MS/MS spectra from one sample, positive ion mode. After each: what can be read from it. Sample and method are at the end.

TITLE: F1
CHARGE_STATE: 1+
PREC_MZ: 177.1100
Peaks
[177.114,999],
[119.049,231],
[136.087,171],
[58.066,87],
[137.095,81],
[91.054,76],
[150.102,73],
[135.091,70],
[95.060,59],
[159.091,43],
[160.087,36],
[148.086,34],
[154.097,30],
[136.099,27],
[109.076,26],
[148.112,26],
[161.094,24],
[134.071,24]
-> By mass alone: 109.076 C6H9N2+, 95.060 C5H7N2+, 58.066 C3H8N+. RT 11.8 min.

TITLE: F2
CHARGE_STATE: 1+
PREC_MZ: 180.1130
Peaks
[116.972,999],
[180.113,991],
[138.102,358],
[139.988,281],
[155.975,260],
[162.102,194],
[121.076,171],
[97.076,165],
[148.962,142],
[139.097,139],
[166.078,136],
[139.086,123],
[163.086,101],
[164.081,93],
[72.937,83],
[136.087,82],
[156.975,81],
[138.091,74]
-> Losses from the precursor: NH3 to 163.086, H2O to 162.102, C2H2O to 138.102. Assigned ions: 163.086 C9H11N2O+, 162.102 C9H12N3+, 139.086 C7H11N2O+, 138.102 C7H12N3+, 121.076 C7H9N2+, 97.076 C5H9N2+. Ion formula probably C9H14N3O+. RT 11.8 min.

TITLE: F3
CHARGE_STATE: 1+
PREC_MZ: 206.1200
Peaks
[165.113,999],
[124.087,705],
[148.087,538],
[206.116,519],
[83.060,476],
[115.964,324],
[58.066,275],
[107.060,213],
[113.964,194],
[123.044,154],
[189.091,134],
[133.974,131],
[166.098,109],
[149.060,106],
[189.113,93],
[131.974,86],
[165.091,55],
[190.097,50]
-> By mass alone: 58.066 C3H8N+. RT 11.8 min.

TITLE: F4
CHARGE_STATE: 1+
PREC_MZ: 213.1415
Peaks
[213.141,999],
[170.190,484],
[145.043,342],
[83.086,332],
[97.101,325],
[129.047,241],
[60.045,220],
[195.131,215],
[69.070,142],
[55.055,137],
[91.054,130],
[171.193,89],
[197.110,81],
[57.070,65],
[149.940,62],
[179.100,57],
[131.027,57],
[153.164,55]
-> Losses from the precursor: H2O to 195.131. By mass alone: 97.101 C7H13+, 83.086 C6H11+, 69.070 C5H9+, 57.070 C4H9+, 55.055 C4H7+. RT 11.8 min.

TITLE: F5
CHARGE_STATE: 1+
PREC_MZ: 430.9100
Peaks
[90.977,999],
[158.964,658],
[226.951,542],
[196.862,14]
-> Reads as inorganic or metal-containing ion. RT 11.8 min.

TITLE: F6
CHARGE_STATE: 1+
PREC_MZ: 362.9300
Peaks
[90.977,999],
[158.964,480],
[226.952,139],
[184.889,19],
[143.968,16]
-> Reads as salt cluster ion (C2H9O10SNa6+). RT 11.8 min.

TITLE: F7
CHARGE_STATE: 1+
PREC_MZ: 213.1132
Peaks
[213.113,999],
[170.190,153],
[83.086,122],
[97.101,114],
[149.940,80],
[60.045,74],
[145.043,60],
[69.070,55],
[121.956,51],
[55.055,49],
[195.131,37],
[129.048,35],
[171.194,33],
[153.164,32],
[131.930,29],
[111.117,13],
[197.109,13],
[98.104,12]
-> Reads as inorganic or metal-containing ion. This scan alone may not settle the call. RT 11.8 min.

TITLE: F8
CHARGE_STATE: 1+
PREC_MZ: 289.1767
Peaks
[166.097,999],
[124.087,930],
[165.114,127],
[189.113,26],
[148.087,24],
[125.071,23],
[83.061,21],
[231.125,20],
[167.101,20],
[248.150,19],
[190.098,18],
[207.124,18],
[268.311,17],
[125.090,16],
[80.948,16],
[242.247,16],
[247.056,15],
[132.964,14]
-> C14H21N6O+; most likely C14H20N6O as [M+H]+. No structure assigned. This scan alone may not settle the call. RT 11.8 min.

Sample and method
Source: Homo sapiens
MS platform: Q Exactive
Run details: method: C18 positive mode Q Exactive; clinical group: sleep deprivation; material: blood plasma; time: Visit1; sampling clock time: 5:20; extract: methanol-water (4:1)
Study: ONR Primary - Human-Plasma
Keywords: GNPS, metabolomics, sleep, humans
Repository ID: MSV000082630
